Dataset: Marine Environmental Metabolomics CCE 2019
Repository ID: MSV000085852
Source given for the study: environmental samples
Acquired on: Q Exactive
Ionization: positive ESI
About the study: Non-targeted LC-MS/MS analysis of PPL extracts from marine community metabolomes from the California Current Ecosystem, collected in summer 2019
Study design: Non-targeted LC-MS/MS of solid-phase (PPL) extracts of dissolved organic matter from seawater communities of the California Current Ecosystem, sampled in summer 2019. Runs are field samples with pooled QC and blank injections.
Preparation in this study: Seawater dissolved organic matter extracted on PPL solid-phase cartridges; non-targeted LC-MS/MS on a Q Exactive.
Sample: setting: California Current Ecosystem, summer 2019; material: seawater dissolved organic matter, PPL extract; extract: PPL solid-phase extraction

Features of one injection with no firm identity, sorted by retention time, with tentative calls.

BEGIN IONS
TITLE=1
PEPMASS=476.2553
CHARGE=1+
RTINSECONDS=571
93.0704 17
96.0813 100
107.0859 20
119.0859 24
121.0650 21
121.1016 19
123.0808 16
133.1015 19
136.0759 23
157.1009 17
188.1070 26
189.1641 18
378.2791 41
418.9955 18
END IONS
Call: Precursor loses H3PO4 to 378.2791. Small ions: 136.0759 C8H10NO+, 133.1015 C10H13+, 123.0808 C8H11O+, 121.1016 C9H13+, 121.0650 C8H9O+, 119.0859 C9H11+, 107.0859 C8H11+, 96.0813 C6H10N+, 93.0704 C7H9+. Often a marker: 136.0759 (tyrosine immonium); isomers are possible. No confident formula. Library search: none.

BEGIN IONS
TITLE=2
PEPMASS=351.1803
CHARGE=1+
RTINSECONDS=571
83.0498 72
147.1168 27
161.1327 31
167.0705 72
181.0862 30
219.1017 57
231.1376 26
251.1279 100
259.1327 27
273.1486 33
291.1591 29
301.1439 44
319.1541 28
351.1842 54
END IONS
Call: Small ions: 161.1327 C12H17+, 83.0498 C5H7O+. No confident formula. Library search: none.

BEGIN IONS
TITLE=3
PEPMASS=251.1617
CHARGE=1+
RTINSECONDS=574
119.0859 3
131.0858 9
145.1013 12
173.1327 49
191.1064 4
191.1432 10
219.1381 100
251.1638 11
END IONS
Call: Composition C13H24NaO3+; not identified further. This ion alone may not settle the call. Much of the strong signal is not assigned to this ion.

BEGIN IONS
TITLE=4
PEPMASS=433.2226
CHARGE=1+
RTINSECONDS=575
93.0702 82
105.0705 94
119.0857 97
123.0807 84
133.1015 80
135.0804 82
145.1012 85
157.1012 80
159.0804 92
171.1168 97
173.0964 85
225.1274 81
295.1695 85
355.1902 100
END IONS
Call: Likely formula C24H32O7 ([M+H]+, ion C24H33O7+). Confidence 0.82.
Peaks:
93.0702 = C7H9+
105.0705 = C8H9+
119.0857 = C9H11+
123.0807 = C8H11O+
133.1015 = C10H13+
135.0804 = C9H11O+
145.1012 = C11H13+
157.1012 = C12H13+
159.0804 = C11H11O+
171.1168 = C13H15+
173.0964 = C12H13O+
225.1274 = C16H17O+
295.1695 = C20H23O2+

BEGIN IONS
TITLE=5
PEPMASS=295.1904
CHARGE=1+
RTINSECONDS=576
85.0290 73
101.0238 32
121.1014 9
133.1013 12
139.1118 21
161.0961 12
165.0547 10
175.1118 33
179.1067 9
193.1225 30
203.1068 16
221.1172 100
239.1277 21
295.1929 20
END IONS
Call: Likely formula C17H26O4 ([M+H]+, ion C17H27O4+). Confidence 0.87.
Peaks:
85.0290 = C4H5O2+
101.0238 = C4H5O3+
121.1014 = C9H13+
133.1013 = C10H13+
139.1118 = C9H15O+
161.0961 = C11H13O+
165.0547 = C9H9O3+
175.1118 = C12H15O+
179.1067 = C11H15O2+
193.1225 = C12H17O2+
221.1172 = C13H17O3+
239.1277 = C13H19O4+
295.1929 = precursor

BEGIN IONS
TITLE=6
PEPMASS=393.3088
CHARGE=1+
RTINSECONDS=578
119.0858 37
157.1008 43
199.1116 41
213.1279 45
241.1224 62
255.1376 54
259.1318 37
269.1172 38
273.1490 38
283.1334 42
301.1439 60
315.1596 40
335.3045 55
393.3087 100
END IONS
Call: Best ion formula, uncertain: C21H42N2NaO3+. This scan alone may not settle the call.

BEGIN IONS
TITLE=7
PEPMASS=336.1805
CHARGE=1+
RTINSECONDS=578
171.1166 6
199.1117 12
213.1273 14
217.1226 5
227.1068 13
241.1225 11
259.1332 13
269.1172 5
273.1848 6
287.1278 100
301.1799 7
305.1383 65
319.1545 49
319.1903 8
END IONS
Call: Likely formula C18H22O5 ([M+NH4]+, ion C18H26NO5+).

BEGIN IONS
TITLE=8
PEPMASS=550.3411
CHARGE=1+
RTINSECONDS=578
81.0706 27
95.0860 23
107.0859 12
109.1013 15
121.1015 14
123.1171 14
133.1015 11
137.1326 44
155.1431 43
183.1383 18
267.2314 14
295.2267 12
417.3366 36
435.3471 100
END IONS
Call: Likely formula C27H48O8S ([M+NH4]+, ion C27H52NO8S+). Confidence 0.87.
Peaks:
81.0706 = C6H9+
95.0860 = C7H11+
107.0859 = C8H11+
109.1013 = C8H13+
121.1015 = C9H13+
123.1171 = C9H15+
133.1015 = C10H13+
137.1326 = C10H17+
155.1431 = C10H19O+
183.1383 = C11H19O2+

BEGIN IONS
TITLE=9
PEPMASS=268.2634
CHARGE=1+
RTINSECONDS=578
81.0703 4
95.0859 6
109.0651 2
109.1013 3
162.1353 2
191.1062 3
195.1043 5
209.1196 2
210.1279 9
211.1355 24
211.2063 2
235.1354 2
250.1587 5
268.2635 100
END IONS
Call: Composition C17H34NO+; not identified further. This scan alone may not settle the call.

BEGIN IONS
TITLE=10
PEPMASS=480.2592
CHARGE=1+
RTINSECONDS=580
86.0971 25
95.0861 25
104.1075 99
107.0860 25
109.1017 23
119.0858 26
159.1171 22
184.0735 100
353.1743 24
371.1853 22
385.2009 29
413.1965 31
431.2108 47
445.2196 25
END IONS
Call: Small ions: 159.1171 C12H15+, 119.0858 C9H11+, 109.1017 C8H13+, 107.0860 C8H11+, 104.1075 C5H14NO+, 95.0861 C7H11+, 86.0971 C5H12N+. Often a marker: 104.1075 (choline); isomers are possible. No confident formula. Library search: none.

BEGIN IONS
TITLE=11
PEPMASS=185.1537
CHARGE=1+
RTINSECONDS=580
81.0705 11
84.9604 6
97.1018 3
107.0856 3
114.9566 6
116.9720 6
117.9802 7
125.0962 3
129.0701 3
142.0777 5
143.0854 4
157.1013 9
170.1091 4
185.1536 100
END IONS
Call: Likely formula C11H20O2 ([M+H]+, ion C11H21O2+).

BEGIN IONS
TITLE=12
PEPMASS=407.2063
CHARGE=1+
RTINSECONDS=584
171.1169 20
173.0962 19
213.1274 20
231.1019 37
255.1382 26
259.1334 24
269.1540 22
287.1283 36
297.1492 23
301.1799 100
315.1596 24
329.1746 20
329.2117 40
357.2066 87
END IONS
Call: Likely formula C22H30O7 ([M+H]+, ion C22H31O7+). Confidence 0.84.
Peaks:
171.1169 = C13H15+
173.0962 = C12H13O+
213.1274 = C15H17O+
231.1019 = C14H15O3+
255.1382 = C17H19O2+
259.1334 = C16H19O3+
269.1540 = C18H21O2+
287.1283 = C17H19O4+
297.1492 = C19H21O3+
315.1596 = C19H23O4+
329.2117 = C21H29O3+

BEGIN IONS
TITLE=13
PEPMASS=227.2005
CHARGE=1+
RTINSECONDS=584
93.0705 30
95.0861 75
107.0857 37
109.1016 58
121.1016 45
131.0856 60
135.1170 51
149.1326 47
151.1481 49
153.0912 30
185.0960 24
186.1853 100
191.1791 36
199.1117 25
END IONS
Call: Likely formula C14H26O2 ([M+H]+, ion C14H27O2+).

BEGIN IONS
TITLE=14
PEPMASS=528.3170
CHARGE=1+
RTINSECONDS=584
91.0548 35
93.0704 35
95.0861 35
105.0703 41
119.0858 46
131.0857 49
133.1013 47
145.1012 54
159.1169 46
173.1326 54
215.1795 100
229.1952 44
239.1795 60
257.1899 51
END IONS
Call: Best ion formula, uncertain: C27H46NO9+. Confidence 0.60.
Peaks:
91.0548 = C7H7+
93.0704 = C7H9+
95.0861 = C7H11+
105.0703 = C8H9+
119.0858 = C9H11+
131.0857 = C10H11+
133.1013 = C10H13+
145.1012 = C11H13+
159.1169 = C12H15+
173.1326 = C13H17+
215.1795 = C16H23+
229.1952 = C17H25+
239.1795 = C18H23+

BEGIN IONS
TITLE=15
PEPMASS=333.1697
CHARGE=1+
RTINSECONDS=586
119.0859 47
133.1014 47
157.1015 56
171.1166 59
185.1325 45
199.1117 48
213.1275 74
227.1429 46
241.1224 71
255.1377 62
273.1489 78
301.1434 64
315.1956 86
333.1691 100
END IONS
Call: Composition C19H25O5+; not identified further. Confidence 1.00.
Peaks:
119.0859 = C9H11+
133.1014 = C10H13+
157.1015 = C12H13+
171.1166 = C13H15+
185.1325 = C14H17+
199.1117 = C14H15O+
213.1275 = C15H17O+
241.1224 = C16H17O2+
273.1489 = C17H21O3+
333.1691 = precursor

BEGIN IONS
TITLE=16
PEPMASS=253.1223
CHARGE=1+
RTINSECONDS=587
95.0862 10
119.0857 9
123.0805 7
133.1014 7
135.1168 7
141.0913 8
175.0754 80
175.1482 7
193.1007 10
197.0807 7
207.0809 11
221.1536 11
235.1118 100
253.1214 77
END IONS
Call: Precursor loses H2O to 235.1118, C2H6O to 207.0809, C2H4O2 to 193.1007, C6H6 to 175.0754. Small ions: 133.1014 C10H13+, 119.0857 C9H11+, 95.0862 C7H11+. No confident formula. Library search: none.

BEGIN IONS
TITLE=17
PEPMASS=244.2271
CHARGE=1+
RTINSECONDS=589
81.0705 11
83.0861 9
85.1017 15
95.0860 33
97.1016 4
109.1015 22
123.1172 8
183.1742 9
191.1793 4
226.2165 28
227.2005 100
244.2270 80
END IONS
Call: Tentatively N-lauroylethanolamine, CCCCCCCCCCCC(=O)NCCO or a related isomer (C14H29NO2, [M+H]+). Likely class: Organonitrogen compounds. Confidence 0.52.
Ranked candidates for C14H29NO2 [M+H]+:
N-lauroylethanolamine, CCCCCCCCCCCC(=O)NCCO, p=52%
N-(3-hydroxypropyl)undecanamide, CCCCCCCCCCC(=O)NCCCO, p=11%
2-aminoethyl dodecanoate, CCCCCCCCCCCC(=O)OCCN, p=5%
other, p=32%
Peaks:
81.0705 = C6H9+
83.0861 = C6H11+
85.1017 = C6H13+
95.0860 = C7H11+
109.1015 = C8H13+
123.1172 = C9H15+
183.1742 = C12H23O+
226.2165 = C14H28NO+
227.2005 = C14H27O2+
244.2270 = precursor

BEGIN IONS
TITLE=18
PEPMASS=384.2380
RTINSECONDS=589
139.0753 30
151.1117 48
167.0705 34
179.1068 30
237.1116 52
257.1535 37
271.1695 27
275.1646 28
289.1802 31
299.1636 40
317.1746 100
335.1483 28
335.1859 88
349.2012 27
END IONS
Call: Likely formula C20H30O6 ([M+NH4]+, ion C20H34NO6+). Confidence 0.99.
Peaks:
139.0753 = C8H11O2+
151.1117 = C10H15O+
167.0705 = C9H11O3+
179.1068 = C11H15O2+
271.1695 = C18H23O2+
275.1646 = C17H23O3+
289.1802 = C18H25O3+
335.1859 = C19H27O5+
349.2012 = C20H29O5+

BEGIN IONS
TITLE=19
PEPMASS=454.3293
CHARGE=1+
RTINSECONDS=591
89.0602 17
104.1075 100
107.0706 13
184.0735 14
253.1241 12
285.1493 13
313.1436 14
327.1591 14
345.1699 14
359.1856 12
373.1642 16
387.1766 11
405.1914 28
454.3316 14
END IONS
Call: Likely formula C22H48NO6P ([M+H]+, ion C22H49NO6P+). Likely class: Glycerophospholipids. This scan alone may not settle the call. Confidence 0.90.
Peaks:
104.1075 = C5H14NO+
107.0706 = C4H11O3+
184.0735 = C5H15NO4P+
454.3316 = precursor

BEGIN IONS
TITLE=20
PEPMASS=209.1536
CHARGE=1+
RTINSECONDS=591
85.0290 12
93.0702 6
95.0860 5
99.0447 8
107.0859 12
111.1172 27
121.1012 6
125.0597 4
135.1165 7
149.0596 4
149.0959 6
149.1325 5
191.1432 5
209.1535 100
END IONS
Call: Likely formula C13H20O2 ([M+H]+, ion C13H21O2+). Confidence 0.73.
Peaks:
85.0290 = C4H5O2+
93.0702 = C7H9+
95.0860 = C7H11+
99.0447 = C5H7O2+
107.0859 = C8H11+
111.1172 = C8H15+
121.1012 = C9H13+
125.0597 = C7H9O2+
135.1165 = C10H15+
149.0959 = C10H13O+
149.1325 = C11H17+
191.1432 = C13H19O+
209.1535 = precursor

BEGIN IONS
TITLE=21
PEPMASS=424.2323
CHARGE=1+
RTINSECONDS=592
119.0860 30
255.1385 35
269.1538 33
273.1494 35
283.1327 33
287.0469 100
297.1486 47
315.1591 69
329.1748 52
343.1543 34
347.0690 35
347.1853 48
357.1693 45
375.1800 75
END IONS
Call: Likely formula C22H30O7 ([M+NH4]+, ion C22H34NO7+).

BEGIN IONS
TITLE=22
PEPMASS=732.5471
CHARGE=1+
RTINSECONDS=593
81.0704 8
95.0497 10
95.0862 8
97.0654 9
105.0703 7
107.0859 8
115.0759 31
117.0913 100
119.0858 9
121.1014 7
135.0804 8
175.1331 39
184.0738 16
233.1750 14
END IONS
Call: Tentatively PPG (12), CC(O)COC(C)COC(C)COC(C)COC(C)COC(C)COC(C)COC(C)COC(C)COC(C)COC(C)COC(C)CO (C36H74O13, [M+NH4]+). Likely class: Organooxygen compounds. Confidence 0.64.
Ranked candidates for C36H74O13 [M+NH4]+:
PPG (12), CC(O)COC(C)COC(C)COC(C)COC(C)COC(C)COC(C)COC(C)COC(C)COC(C)COC(C)COC(C)CO, p=64%
OCCCOCCCOCCCOCCCOCCCOCCCOCCCOCCCOCCCOCCCOCCCOCCCO, p=5%
other, p=31%
Peaks:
81.0704 = C6H9+
95.0497 = C6H7O+
95.0862 = C7H11+
97.0654 = C6H9O+
105.0703 = C8H9+
107.0859 = C8H11+
115.0759 = C6H11O2+
117.0913 = C6H13O2+
119.0858 = C9H11+
121.1014 = C9H13+
135.0804 = C9H11O+
175.1331 = C9H19O3+
184.0738 = C9H12O4+•
233.1750 = C12H25O4+

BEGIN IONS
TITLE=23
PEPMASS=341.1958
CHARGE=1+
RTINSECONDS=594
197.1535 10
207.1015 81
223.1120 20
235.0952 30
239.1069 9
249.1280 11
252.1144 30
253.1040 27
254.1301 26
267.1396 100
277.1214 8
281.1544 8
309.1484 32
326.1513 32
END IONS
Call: Composition C18H29O6+; not identified further. This scan alone may not settle the call.

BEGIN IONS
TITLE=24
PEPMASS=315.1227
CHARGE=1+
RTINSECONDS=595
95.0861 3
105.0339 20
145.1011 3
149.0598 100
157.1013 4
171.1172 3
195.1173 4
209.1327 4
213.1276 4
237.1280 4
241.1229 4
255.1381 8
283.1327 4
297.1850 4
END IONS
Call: [M+H]+ of C18H18O5; probably Diethylene glycol dibenzoate, O=C(OCCOCCOC(=O)c1ccccc1)c1ccccc1 or a near isomer. Confidence 0.77.
Ranked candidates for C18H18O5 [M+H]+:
Diethylene glycol dibenzoate, O=C(OCCOCCOC(=O)c1ccccc1)c1ccccc1, p=30%
other, p=70%
Peaks:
105.0339 = C7H5O+
149.0598 = C9H9O2+

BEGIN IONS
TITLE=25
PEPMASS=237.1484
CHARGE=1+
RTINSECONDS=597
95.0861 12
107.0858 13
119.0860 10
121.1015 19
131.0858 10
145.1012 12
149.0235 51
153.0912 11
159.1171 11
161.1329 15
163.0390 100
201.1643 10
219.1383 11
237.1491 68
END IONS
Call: Composition C14H21O3+; not identified further.

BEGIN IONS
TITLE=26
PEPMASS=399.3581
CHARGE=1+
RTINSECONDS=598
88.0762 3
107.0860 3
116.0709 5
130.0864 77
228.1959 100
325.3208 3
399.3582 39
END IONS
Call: Likely formula C23H46N2O3 ([M+H]+, ion C23H47N2O3+). Confidence 0.89.
Peaks:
116.0709 = C5H10NO2+
130.0864 = C6H12NO2+
228.1959 = C13H26NO2+
399.3582 = precursor

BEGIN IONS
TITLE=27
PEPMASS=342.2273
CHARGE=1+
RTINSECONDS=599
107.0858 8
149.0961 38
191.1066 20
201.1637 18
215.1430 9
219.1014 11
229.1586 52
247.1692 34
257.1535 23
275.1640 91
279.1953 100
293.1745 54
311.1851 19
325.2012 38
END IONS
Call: Likely formula C18H28O5 ([M+NH4]+, ion C18H32NO5+).

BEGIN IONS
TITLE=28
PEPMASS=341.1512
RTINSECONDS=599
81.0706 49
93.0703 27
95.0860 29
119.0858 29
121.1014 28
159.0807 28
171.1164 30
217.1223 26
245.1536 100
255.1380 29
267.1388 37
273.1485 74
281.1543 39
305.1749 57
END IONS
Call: Probably not a sample metabolite as such: calcium adduct ion, CaC15H27NO5+. Confidence 0.52.

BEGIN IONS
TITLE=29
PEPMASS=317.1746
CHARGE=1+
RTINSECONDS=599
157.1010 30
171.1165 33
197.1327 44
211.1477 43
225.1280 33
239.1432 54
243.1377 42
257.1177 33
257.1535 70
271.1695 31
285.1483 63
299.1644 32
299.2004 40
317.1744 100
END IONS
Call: Composition C19H25O4+; not identified further. Confidence 1.00.
Peaks:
157.1010 = C12H13+
171.1165 = C13H15+
197.1327 = C15H17+
225.1280 = C16H17O+
239.1432 = C17H19O+
257.1177 = C16H17O3+
271.1695 = C18H23O2+
299.1644 = C19H23O3+
317.1744 = precursor
